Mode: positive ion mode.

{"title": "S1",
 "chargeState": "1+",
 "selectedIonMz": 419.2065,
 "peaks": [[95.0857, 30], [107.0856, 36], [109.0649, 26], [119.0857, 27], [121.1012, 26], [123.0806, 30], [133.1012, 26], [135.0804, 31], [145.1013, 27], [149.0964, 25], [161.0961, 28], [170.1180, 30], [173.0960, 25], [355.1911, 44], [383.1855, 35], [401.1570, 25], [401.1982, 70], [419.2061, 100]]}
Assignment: Likely formula C23H30O7 ([M+H]+, ion C23H31O7+). Elutes at 7.2 min.
Annotated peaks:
  m/z 95.0857 C7H11+
  m/z 107.0856 C8H11+
  m/z 109.0649 C7H9O+
  m/z 119.0857 C9H11+
  m/z 135.0804 C9H11O+
  m/z 145.1013 C11H13+
  m/z 149.0964 C10H13O+
  m/z 161.0961 C11H13O+
  m/z 173.0960 C12H13O+
  m/z 355.1911 C22H27O4+ (loss of CH2O2 + H2O)
  m/z 383.1855 C23H27O5+ (loss of 2 H2O)
  m/z 419.2061 precursor

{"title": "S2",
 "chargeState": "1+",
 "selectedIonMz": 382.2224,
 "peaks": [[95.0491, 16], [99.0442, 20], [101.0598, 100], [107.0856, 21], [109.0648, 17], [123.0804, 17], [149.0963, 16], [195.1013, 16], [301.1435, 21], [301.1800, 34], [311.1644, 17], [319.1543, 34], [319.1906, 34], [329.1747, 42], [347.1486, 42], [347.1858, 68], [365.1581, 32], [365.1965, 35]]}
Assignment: Mass differences fit NH3 to 365.1965, H2O + NH3 to 347.1858. Ranked ion formulas (unconfirmed): C20H32NO6+ 0.87. The first would be C20H28O6 as [M+NH4]+. Under C20H32NO6+: fragments: 365.1965 C20H29O6+, 347.1858 C20H27O5+, 329.1747 C20H25O4+, 319.1906 C19H27O4+, 319.1543 C18H23O5+, 311.1644 C20H23O3+, 301.1800 C19H25O3+, 301.1435 C18H21O4+, 195.1013 C11H15O3+, 149.0963 C10H13O+, 109.0648 C7H9O+, 107.0856 C8H11+, 101.0598 C5H9O2+, 99.0442 C5H7O2+, 95.0491 C6H7O+. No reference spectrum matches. Elutes at 7.2 min.

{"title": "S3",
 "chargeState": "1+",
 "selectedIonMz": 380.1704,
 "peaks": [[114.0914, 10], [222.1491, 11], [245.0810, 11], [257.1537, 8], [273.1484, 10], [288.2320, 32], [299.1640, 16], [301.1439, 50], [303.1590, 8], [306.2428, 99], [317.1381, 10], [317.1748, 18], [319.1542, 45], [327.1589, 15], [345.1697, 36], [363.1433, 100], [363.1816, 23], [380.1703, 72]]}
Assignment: Likely formula C19H22O7 ([M+NH4]+, ion C19H26NO7+). Elutes at 7.2 min.

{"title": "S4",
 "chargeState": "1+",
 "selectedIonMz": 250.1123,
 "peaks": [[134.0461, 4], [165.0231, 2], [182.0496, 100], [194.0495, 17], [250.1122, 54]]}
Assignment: Tentatively N-(3-methylbut-2-enyl)-2-methylsulfanyl-7H-purin-6-amine, CSc1nc(NCC=C(C)C)c2[nH]cnc2n1 (C11H15N5S, [M+H]+). Elutes at 7.2 min.
Annotated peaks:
  m/z 134.0461 C5H4N5+ (loss of C6H12S)
  m/z 182.0496 C6H8N5S+ (loss of C5H8)
  m/z 194.0495 C7H8N5S+ (loss of C4H8)
  m/z 250.1122 precursor
Possible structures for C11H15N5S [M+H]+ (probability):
  N-(3-methylbut-2-enyl)-2-methylsulfanyl-7H-purin-6-amine, CSc1nc(NCC=C(C)C)c2[nH]cnc2n1, p=0.61
  other, p=0.39

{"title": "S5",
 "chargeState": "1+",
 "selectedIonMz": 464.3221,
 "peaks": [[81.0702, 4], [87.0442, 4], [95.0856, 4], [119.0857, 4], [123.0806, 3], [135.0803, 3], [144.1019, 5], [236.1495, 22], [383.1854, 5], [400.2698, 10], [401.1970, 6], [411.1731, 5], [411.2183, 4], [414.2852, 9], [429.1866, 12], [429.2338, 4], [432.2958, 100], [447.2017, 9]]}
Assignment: Best ion formula, uncertain: C23H46NO8+. Elutes at 7.2 min.
Annotated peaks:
  m/z 81.0702 C6H9+
  m/z 87.0442 C4H7O2+
  m/z 144.1019 C7H14NO2+
  m/z 236.1495 C10H22NO5+
  m/z 400.2698 C21H38NO6+ (loss of C2H8O2)
  m/z 414.2852 C22H40NO6+ (loss of CH6O2)
  m/z 432.2958 C22H42NO7+ (loss of CH4O)

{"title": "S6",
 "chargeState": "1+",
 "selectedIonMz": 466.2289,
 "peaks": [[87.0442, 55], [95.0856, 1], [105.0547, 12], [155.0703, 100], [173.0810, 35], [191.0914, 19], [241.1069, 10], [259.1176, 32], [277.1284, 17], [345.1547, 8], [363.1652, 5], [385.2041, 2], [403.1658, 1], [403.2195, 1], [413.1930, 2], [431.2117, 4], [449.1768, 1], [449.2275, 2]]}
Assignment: Likely CC(O)CC(=O)OC(C)CC(=O)OC(C)CC(=O)OC(C)CC(=O)OC(C)CC(=O)O (C20H32O11, [M+NH4]+). Likely class: Carboxylic acids and derivatives. Elutes at 7.3 min.
Annotated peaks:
  m/z 87.0442 C4H7O2+
  m/z 105.0547 C4H9O3+
  m/z 155.0703 C8H11O3+
  m/z 173.0810 C8H13O4+
  m/z 191.0914 C8H15O5+
  m/z 241.1069 C12H17O5+
  m/z 259.1176 C12H19O6+
  m/z 277.1284 C12H21O7+ (loss of C8H15NO4)
  m/z 345.1547 C16H25O8+ (loss of C4H11NO3)
  m/z 363.1652 C16H27O9+ (loss of C4H9NO2)
Possible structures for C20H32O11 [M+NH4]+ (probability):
  CC(O)CC(=O)OC(C)CC(=O)OC(C)CC(=O)OC(C)CC(=O)OC(C)CC(=O)O, p=0.74
  other, p=0.26

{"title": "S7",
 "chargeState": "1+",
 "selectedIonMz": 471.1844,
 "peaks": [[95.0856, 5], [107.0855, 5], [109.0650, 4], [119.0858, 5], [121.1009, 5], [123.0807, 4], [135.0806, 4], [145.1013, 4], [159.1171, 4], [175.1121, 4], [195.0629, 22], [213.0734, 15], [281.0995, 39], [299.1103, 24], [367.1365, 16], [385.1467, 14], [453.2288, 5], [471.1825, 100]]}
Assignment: Likely formula C20H32O11 ([M+Na]+, ion C20H32NaO11+). This scan alone may not settle the call. Elutes at 7.3 min.
Annotated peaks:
  m/z 95.0856 C7H11+
  m/z 107.0855 C8H11+
  m/z 109.0650 C7H9O+
  m/z 119.0858 C9H11+
  m/z 135.0806 C9H11O+
  m/z 145.1013 C11H13+
  m/z 159.1171 C12H15+
  m/z 175.1121 C12H15O+
  m/z 195.0629 C8H12NaO4+
  m/z 213.0734 C8H14NaO5+
  m/z 281.0995 C12H18NaO6+ (loss of C8H14O5)
  m/z 299.1103 C12H20NaO7+ (loss of C8H12O4)
  m/z 367.1365 C16H24NaO8+ (loss of C4H8O3)
  m/z 385.1467 C16H26NaO9+ (loss of C4H6O2)
  m/z 471.1825 precursor
Possible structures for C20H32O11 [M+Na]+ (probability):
  CC(O)CC(=O)OC(C)CC(=O)OC(C)CC(=O)OC(C)CC(=O)OC(C)CC(=O)O, p=0.34
  COCOC(C=CC(=O)O)C(C)OC(=O)C=CC(OCOC)C(C)OC(=O)CC(C)O, p=0.03
  other, p=0.63

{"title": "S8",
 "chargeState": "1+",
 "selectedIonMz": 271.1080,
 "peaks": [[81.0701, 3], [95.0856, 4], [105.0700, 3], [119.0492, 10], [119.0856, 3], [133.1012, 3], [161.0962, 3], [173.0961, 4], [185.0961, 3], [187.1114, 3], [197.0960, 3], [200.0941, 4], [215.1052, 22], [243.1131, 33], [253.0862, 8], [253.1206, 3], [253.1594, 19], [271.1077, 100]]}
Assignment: Likely formula C15H14N2O3 ([M+H]+, ion C15H15N2O3+). Elutes at 7.3 min.
Annotated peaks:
  m/z 81.0701 C6H9+ (loss of C9H6N2O3)
  m/z 95.0856 C7H11+ (loss of C8H4N2O3)
  m/z 105.0700 C8H9+ (loss of C7H6N2O3)
  m/z 119.0492 C8H7O+ (loss of C7H8N2O2)
  m/z 119.0856 C9H11+ (loss of C6H4N2O3)
  m/z 161.0962 C11H13O+ (loss of C4H2N2O2)
  m/z 173.0961 C12H13O+ (loss of C3H2N2O2)
  m/z 185.0961 C13H13O+ (loss of C2H2N2O2)
  m/z 187.1114 C13H15O+ (loss of C2N2O2)
  m/z 197.0960 C14H13O+ (loss of CH2N2O2)
  m/z 200.0941 C12H12N2O+•
  m/z 243.1131 C14H15N2O2+ (loss of CO)
  m/z 271.1077 precursor

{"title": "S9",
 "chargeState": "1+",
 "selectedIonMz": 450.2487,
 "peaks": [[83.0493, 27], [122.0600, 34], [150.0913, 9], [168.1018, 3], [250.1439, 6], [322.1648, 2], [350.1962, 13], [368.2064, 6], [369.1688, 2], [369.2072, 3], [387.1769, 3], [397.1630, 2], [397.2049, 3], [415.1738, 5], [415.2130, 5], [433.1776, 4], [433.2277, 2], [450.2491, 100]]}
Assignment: The ion is C24H36NO7+. This scan alone may not settle the call. Elutes at 7.3 min.
Annotated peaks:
  m/z 83.0493 C5H7O+
  m/z 150.0913 C9H12NO+
  m/z 168.1018 C9H14NO2+
  m/z 250.1439 C14H20NO3+
  m/z 322.1648 C17H24NO5+ (loss of C7H12O2)
  m/z 350.1962 C19H28NO5+ (loss of C5H8O2)
  m/z 368.2064 C19H30NO6+ (loss of C5H6O)
  m/z 369.1688 C22H25O5+ (loss of C2H11NO2)
  m/z 450.2491 precursor

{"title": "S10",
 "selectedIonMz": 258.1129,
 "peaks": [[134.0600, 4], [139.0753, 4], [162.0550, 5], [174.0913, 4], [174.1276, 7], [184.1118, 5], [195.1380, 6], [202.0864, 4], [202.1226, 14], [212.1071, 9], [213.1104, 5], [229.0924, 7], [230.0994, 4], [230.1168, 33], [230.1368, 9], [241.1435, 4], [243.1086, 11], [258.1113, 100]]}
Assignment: Best ion formula, uncertain: C15H16NO3+. Elutes at 7.4 min.
Annotated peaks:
  m/z 134.0600 C8H8NO+ (loss of C7H8O2)
  m/z 139.0753 C8H11O2+ (loss of C7H5NO)
  m/z 162.0550 C9H8NO2+ (loss of C6H8O)
  m/z 174.0913 C11H12NO+ (loss of C4H4O2)
  m/z 174.1276 C12H16N+ (loss of C3O3)
  m/z 184.1118 C13H14N+ (loss of C2H2O3)
  m/z 202.0864 C12H12NO2+ (loss of C3H4O)
  m/z 202.1226 C13H16NO+ (loss of C2O2)
  m/z 212.1071 C14H14NO+ (loss of CH2O2)
  m/z 230.1168 C14H16NO2+ (loss of CO)
  m/z 258.1113 precursor

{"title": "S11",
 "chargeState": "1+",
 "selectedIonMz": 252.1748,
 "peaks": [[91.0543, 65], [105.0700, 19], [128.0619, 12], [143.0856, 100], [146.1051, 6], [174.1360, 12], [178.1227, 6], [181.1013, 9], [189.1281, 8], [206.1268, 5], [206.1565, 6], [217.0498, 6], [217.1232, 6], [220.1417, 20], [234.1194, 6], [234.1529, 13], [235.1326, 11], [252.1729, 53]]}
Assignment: Ranked ion formulas (unconfirmed): C18H22N+ 0.85. The first would be C18H21N as [M+H]+. Under C18H22N+: fragment formulas: 181.1013 C14H13+, 143.0856 C11H11+, 105.0700 C8H9+, 91.0543 C7H7+. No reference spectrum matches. Elutes at 7.4 min.

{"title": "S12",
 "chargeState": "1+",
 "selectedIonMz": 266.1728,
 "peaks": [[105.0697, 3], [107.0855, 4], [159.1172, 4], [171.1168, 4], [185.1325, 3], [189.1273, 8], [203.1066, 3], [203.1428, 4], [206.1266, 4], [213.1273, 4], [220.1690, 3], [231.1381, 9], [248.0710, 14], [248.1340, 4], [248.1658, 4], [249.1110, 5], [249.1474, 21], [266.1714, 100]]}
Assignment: The ion is C13H25NNaO3+. Another ion of the same compound would help confirm this. Elutes at 7.4 min.

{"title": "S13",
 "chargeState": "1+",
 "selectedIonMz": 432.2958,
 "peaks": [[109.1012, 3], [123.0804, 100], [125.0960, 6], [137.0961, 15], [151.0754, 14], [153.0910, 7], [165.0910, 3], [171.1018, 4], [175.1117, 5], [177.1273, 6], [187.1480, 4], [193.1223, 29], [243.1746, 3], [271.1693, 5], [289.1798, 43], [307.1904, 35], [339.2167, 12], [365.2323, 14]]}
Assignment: Likely formula C22H38O7 ([M+NH4]+, ion C22H42NO7+). Elutes at 7.4 min.
Annotated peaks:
  m/z 125.0960 C8H13O+
  m/z 137.0961 C9H13O+
  m/z 151.0754 C9H11O2+
  m/z 153.0910 C9H13O2+
  m/z 171.1018 C9H15O3+
  m/z 175.1117 C12H15O+
  m/z 177.1273 C12H17O+
  m/z 187.1480 C14H19+
  m/z 193.1223 C12H17O2+
  m/z 339.2167 C19H31O5+ (loss of C3H11NO2)
  m/z 365.2323 C21H33O5+ (loss of CH9NO2)
Possible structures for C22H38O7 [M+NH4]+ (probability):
  CCC1OC(=O)C(C)C(=O)C(C)CC(C)(OC)CC(C)C(=O)C(C)C(O)C1(C)O, p=0.11
  COC1C(C)CC2(CO2)C(=O)C(C)C(O)C(C)C(C)OC(=O)C(C)C(OC)C1C, p=0.05
  CCC1OC(=O)C(C)C(O)C(C)C2OC3(OC1(C)C(O)C3C)C(C)CC2(C)OC, p=0.04
  other, p=0.80

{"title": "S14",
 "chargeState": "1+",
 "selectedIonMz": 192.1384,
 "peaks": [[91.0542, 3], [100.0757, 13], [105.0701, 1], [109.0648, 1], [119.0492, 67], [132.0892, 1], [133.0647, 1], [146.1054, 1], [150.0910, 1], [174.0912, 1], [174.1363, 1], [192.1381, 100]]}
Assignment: Tentatively DEET, CCN(CC)C(=O)c1cccc(C)c1 (C12H17NO, [M+H]+). Likely class: Benzene and substituted derivatives. Elutes at 7.4 min.
Annotated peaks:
  m/z 91.0542 C7H7+ (loss of C5H11NO)
  m/z 100.0757 C5H10NO+ (loss of C7H8)
  m/z 119.0492 C8H7O+ (loss of C4H11N)
  m/z 192.1381 precursor
Possible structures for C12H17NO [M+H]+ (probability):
  DEET, CCN(CC)C(=O)c1cccc(C)c1, p=0.60
  other, p=0.40

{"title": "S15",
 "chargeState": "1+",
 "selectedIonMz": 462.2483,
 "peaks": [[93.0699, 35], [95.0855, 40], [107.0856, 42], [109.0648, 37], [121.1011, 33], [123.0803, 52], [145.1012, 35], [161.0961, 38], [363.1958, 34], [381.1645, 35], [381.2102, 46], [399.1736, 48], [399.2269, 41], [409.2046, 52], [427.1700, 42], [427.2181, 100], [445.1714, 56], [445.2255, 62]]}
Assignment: Best ion formula, uncertain: C25H36NO7+. Another ion of the same compound would help confirm this. Elutes at 7.4 min.
Annotated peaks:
  m/z 93.0699 C7H9+
  m/z 95.0855 C7H11+
  m/z 107.0856 C8H11+
  m/z 109.0648 C7H9O+
  m/z 145.1012 C11H13+
  m/z 161.0961 C11H13O+
  m/z 363.1958 C24H27O3+ (loss of CH9NO4)

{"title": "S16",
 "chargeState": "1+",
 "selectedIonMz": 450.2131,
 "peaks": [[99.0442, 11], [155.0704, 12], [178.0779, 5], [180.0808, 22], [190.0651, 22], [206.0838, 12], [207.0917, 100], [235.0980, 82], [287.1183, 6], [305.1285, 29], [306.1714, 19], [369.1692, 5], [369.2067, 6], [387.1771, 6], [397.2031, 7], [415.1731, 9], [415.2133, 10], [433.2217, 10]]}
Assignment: Likely formula C24H27N5O4 ([M+H]+, ion C24H28N5O4+). Elutes at 7.5 min.
Annotated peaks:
  m/z 99.0442 C5H7O2+
  m/z 155.0704 C8H11O3+
  m/z 180.0808 C13H10N+
  m/z 190.0651 C14H8N+
  m/z 206.0838 C14H10N2+•
  m/z 207.0917 C14H11N2+
  m/z 235.0980 C14H11N4+
  m/z 287.1183 C19H15N2O+ (loss of C5H13N3O3)
  m/z 305.1285 C19H17N2O2+ (loss of C5H11N3O2)
  m/z 306.1714 C18H20N5+ (loss of C6H8O4)
Possible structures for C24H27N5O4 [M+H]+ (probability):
  CC(=O)CCC(=O)N(Cc1ccc(-c2ccccc2-c2nn[nH]n2)cc1)C(C(=O)O)C(C)C, p=0.47
  other, p=0.53

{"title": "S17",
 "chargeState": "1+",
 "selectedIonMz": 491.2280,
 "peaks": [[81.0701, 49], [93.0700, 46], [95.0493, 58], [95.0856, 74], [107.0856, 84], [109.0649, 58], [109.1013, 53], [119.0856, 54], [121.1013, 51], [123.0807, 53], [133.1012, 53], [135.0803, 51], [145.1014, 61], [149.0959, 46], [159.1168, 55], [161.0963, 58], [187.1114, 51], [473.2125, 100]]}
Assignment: Best ion formula, uncertain: C26H35O9+. Elutes at 7.5 min.
Annotated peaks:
  m/z 81.0701 C6H9+
  m/z 93.0700 C7H9+
  m/z 95.0493 C6H7O+
  m/z 95.0856 C7H11+
  m/z 107.0856 C8H11+
  m/z 109.0649 C7H9O+
  m/z 109.1013 C8H13+
  m/z 119.0856 C9H11+
  m/z 135.0803 C9H11O+
  m/z 145.1014 C11H13+
  m/z 149.0959 C10H13O+
  m/z 159.1168 C12H15+
  m/z 161.0963 C11H13O+
  m/z 187.1114 C13H15O+

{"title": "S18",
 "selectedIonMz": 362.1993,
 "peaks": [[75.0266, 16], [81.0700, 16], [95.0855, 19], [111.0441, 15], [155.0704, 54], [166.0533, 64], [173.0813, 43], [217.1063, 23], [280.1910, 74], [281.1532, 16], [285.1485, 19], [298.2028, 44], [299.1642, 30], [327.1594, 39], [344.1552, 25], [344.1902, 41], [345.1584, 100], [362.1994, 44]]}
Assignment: Low-mass fragments fit 173.0813 C8H13O4+, 155.0704 C8H11O3+, 111.0441 C6H7O2+, 95.0855 C7H11+, 81.0700 C6H9+. No formula scored well. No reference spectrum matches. Elutes at 7.6 min.

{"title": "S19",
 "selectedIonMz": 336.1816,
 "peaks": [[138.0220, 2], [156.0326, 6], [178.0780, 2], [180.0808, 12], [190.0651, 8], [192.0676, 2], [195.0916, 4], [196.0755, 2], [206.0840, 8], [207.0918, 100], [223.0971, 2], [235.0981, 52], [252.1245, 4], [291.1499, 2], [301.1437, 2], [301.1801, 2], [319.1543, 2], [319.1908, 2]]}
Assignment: Likely N-[[4-[2-(2H-tetrazol-5-yl)phenyl]phenyl]methyl]pentanamide, CCCCC(=O)NCc1ccc(-c2ccccc2-c2nn[nH]n2)cc1 (C19H21N5O, [M+H]+). Likely class: Benzene and substituted derivatives. Elutes at 7.6 min.
Annotated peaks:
  m/z 180.0808 C13H10N+ (loss of C6H12N4O)
  m/z 190.0651 C14H8N+ (loss of C5H14N4O)
  m/z 207.0918 C14H11N2+ (loss of C5H11N3O)
  m/z 235.0981 C14H11N4+ (loss of C5H11NO)
Possible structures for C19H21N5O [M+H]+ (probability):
  N-[[4-[2-(2H-tetrazol-5-yl)phenyl]phenyl]methyl]pentanamide, CCCCC(=O)NCc1ccc(-c2ccccc2-c2nn[nH]n2)cc1, p=0.74
  other, p=0.26

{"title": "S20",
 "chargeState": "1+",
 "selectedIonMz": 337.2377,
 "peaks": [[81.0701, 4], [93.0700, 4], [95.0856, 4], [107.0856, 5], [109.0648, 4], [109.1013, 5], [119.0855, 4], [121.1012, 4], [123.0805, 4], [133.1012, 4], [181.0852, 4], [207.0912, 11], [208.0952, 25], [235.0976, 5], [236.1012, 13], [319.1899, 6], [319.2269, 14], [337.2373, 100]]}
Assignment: The ion is C20H33O4+. Elutes at 7.6 min.
Annotated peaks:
  m/z 81.0701 C6H9+
  m/z 93.0700 C7H9+
  m/z 95.0856 C7H11+
  m/z 107.0856 C8H11+
  m/z 109.0648 C7H9O+
  m/z 109.1013 C8H13+
  m/z 119.0855 C9H11+
  m/z 181.0852 C10H13O3+ (loss of C10H20O)
  m/z 319.2269 C20H31O3+ (loss of H2O)
  m/z 337.2373 precursor

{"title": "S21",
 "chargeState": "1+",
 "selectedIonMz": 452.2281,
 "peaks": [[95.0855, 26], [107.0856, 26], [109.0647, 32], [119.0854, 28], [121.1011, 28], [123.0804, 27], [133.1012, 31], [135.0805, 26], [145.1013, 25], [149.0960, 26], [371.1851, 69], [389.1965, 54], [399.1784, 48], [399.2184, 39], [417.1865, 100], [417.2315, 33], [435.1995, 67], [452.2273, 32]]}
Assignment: Likely formula C23H30O8 ([M+NH4]+, ion C23H34NO8+). Elutes at 7.6 min.
Annotated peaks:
  m/z 95.0855 C7H11+
  m/z 107.0856 C8H11+
  m/z 109.0647 C7H9O+
  m/z 119.0854 C9H11+
  m/z 135.0805 C9H11O+
  m/z 145.1013 C11H13+
  m/z 149.0960 C10H13O+
  m/z 371.1851 C22H27O5+ (loss of CH7NO3)
  m/z 389.1965 C22H29O6+ (loss of CH5NO2)
  m/z 452.2273 precursor

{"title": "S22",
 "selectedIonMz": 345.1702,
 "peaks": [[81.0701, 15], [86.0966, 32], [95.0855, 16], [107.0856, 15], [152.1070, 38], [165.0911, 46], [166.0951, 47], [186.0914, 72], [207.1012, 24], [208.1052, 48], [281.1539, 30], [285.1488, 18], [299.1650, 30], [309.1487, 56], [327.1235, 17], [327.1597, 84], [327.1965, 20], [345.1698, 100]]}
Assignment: Mass differences fit H2O to 327.1597, 2 H2O to 309.1487, CH2O2 to 299.1650, CH2O2 + H2O to 281.1539. Low-mass fragments fit 165.0911 C10H13O2+, 152.1070 C9H14NO+, 107.0856 C8H11+, 95.0855 C7H11+, 86.0966 C5H12N+, 81.0701 C6H9+. No formula scored well. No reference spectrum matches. Elutes at 7.6 min.

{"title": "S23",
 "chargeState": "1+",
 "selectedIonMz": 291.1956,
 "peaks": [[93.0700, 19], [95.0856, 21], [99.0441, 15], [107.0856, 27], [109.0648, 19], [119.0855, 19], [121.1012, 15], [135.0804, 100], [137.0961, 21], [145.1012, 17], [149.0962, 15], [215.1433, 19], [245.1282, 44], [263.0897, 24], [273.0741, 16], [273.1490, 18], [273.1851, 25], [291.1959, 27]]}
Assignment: Likely formula C18H26O3 ([M+H]+, ion C18H27O3+). Elutes at 7.7 min.
Annotated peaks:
  m/z 93.0700 C7H9+ (loss of C11H18O3)
  m/z 95.0856 C7H11+ (loss of C11H16O3)
  m/z 99.0441 C5H7O2+ (loss of C13H20O)
  m/z 107.0856 C8H11+ (loss of C10H16O3)
  m/z 109.0648 C7H9O+ (loss of C11H18O2)
  m/z 119.0855 C9H11+ (loss of C9H16O3)
  m/z 135.0804 C9H11O+ (loss of C9H16O2)
  m/z 137.0961 C9H13O+ (loss of C9H14O2)
  m/z 145.1012 C11H13+ (loss of C7H14O3)
  m/z 149.0962 C10H13O+ (loss of C8H14O2)
  m/z 215.1433 C15H19O+ (loss of C3H8O2)
  m/z 273.1851 C18H25O2+ (loss of H2O)
  m/z 291.1959 precursor
Possible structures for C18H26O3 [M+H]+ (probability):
  15,16-bisnor-13-oxo-8(17),11Elabdadien-19-oic acid, C=C1CCC2C(C)(C(=O)O)CCCC2(C)C1C=CC(C)=O, p=0.09
  CC(=O)C=CC=C(C)C=CC12OC1(C)CC(O)CC2(C)C (in silico), p=0.04
  other, p=0.87

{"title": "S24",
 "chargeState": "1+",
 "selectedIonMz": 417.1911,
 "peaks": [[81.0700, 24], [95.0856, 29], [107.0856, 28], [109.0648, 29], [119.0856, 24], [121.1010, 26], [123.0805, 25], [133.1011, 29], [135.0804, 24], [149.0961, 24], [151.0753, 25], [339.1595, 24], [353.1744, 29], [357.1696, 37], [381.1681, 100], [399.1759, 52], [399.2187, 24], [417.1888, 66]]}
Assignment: The ion is C23H29O7+. Elutes at 7.7 min.
Annotated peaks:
  m/z 81.0700 C6H9+
  m/z 95.0856 C7H11+
  m/z 107.0856 C8H11+
  m/z 109.0648 C7H9O+
  m/z 119.0856 C9H11+
  m/z 135.0804 C9H11O+
  m/z 149.0961 C10H13O+
  m/z 151.0753 C9H11O2+
  m/z 339.1595 C21H23O4+ (loss of C2H6O3)
  m/z 353.1744 C22H25O4+ (loss of CH2O2 + H2O)
  m/z 357.1696 C21H25O5+ (loss of C2H4O2)
  m/z 417.1888 precursor

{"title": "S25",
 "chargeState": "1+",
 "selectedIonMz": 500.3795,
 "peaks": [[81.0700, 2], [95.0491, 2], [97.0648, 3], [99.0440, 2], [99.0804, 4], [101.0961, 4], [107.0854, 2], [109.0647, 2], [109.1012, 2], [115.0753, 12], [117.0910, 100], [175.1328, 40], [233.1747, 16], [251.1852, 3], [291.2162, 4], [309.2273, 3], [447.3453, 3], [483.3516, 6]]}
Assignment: Likely PPG (8), CC(O)COC(C)COC(C)COC(C)COC(C)COC(C)COC(C)COC(C)CO (C24H50O9, [M+NH4]+). Likely class: Organooxygen compounds. Elutes at 7.8 min.
Annotated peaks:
  m/z 99.0804 C6H11O+
  m/z 115.0753 C6H11O2+
  m/z 117.0910 C6H13O2+
  m/z 175.1328 C9H19O3+
  m/z 233.1747 C12H25O4+
  m/z 483.3516 C24H51O9+ (loss of NH3)
Possible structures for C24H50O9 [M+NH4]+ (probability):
  PPG (8), CC(O)COC(C)COC(C)COC(C)COC(C)COC(C)COC(C)COC(C)CO, p=0.76
  OCCCOCCCOCCCOCCCOCCCOCCCOCCCOCCCO, p=0.05
  CC(O)COC(C)COC(C)COC(C)COCC(C)OCC(C)OCC(C)OCC(C)O, p=0.04
  other, p=0.15

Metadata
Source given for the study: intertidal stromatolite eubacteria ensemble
Mass spectrometer: Q Exactive
Study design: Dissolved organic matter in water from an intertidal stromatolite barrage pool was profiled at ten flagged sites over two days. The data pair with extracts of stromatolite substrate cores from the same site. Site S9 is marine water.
Run details: material: pool water (dissolved organic matter); site: S5; setting: stromatolite barrage pool; method: C18 reverse phase, positive ESI, Q Exactive
Dataset: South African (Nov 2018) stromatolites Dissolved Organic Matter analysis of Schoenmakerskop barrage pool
